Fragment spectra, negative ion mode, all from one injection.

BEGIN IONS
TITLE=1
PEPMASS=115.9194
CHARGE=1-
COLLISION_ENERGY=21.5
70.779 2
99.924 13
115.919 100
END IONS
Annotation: Likely inorganic or metal-containing ion. A better scan would help confirm this. Confidence 0.78. Elutes at 17.9 min.

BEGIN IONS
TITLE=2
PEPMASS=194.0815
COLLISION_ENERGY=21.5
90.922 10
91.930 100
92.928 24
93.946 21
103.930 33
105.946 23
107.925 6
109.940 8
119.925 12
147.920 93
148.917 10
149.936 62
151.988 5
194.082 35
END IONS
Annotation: Likely inorganic or metal-containing ion. Confidence 0.80. The spectrum may be mixed. Elutes at 17.8 min.

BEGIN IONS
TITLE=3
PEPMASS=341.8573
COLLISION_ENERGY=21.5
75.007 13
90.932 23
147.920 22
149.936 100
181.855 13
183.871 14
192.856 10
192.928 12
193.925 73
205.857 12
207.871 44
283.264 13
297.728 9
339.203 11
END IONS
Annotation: Likely inorganic or metal-containing ion. Confidence 0.80. Elutes at 17.8 min.

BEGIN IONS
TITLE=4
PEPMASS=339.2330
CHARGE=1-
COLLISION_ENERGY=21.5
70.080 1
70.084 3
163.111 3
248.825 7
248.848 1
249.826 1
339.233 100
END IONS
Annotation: The ion is C23H31O2-. Elutes at 17.9 min.

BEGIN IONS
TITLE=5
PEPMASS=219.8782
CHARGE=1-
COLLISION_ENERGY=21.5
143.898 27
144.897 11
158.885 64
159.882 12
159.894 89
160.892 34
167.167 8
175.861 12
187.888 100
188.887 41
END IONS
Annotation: Likely inorganic or metal-containing ion. Confidence 0.80. Elutes at 17.9 min.

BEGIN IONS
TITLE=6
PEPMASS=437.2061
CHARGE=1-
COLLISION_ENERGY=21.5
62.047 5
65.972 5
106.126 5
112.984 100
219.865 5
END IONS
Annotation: Ion formula probably C23H30N2NaO5-. Another ion of the same compound would help confirm this. Elutes at 17.9 min.

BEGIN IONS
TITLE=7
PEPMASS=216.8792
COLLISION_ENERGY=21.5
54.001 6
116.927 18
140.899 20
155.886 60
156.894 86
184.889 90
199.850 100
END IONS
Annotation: Likely inorganic or metal-containing ion. Confidence 0.80. The spectrum may be mixed. Elutes at 17.9 min.

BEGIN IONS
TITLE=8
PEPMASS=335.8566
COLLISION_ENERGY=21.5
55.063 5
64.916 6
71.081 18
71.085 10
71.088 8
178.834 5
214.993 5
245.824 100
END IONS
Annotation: Likely inorganic or metal-containing ion. A better scan would help confirm this. Confidence 0.78. Elutes at 17.8 min.

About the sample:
Organism: Solanum lycopersicum
MS platform: Thermo Q Exactive Plus Orbitrap
This injection: material: roots; strain: Moneymaker; treatment: hypoxia (48 h waterlogging); method: C30 reversed phase, negative mode; extract: isopropanol/chloroform/methanol lipid extraction
Data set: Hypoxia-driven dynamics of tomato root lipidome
